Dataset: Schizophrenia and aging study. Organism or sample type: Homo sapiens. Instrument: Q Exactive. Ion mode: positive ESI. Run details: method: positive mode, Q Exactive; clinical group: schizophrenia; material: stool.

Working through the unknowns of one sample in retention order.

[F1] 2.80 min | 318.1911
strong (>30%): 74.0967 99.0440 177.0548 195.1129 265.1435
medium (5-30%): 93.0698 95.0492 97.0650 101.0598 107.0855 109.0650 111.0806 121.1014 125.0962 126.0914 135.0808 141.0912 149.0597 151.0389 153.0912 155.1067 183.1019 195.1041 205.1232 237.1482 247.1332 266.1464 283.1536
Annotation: Tentative composition C15H28NO6+.
Peaks: 283.1536: C15H23O5+ (H2O + NH3 lost); 265.1435: C15H21O4+ (2 H2O + NH3 lost); 247.1332: C15H19O3+ (H9NO3 lost); 237.1482: C14H21O3+ (CH7NO3 lost); 205.1232: C13H17O2+; 183.1019: C10H15O3+; 155.1067: C9H15O2+; 153.0912: C9H13O2+; 151.0389: C8H7O3+; 149.0597: C9H9O2+; 141.0912: C8H13O2+; 135.0808: C9H11O+; 125.0962: C8H13O+; 121.1014: C9H13+; 111.0806: C7H11O+; 109.0650: C7H9O+; 107.0855: C8H11+; 101.0598: C5H9O2+; 99.0440: C5H7O2+; 97.0650: C6H9O+; 95.0492: C6H7O+; 93.0698: C7H9+

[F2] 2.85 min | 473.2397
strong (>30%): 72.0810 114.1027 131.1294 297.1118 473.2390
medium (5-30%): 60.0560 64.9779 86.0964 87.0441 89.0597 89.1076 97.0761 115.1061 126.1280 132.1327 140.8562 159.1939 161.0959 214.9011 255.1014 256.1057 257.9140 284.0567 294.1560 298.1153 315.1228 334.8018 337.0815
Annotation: C24H33N4O6+; most likely C24H32N4O6 as [M+H]+. No structure assigned.
Peaks: 473.2390: precursor; 315.1228: C18H19O5+; 297.1118: C18H17O4+; 255.1014: C16H15O3+; 161.0959: C11H13O+; 131.1294: C5H15N4+; 126.1280: C8H16N+; 114.1027: C5H12N3+; 97.0761: C5H9N2+; 89.1076: C4H13N2+; 87.0441: C4H7O2+; 86.0964: C5H12N+; 72.0810: C4H10N+

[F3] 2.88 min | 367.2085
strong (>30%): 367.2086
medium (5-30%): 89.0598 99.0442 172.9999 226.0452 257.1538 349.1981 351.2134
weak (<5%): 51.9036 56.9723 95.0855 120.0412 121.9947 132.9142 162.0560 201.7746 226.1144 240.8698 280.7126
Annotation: Tentative composition C18H32NaO6+. A better scan would help confirm this.
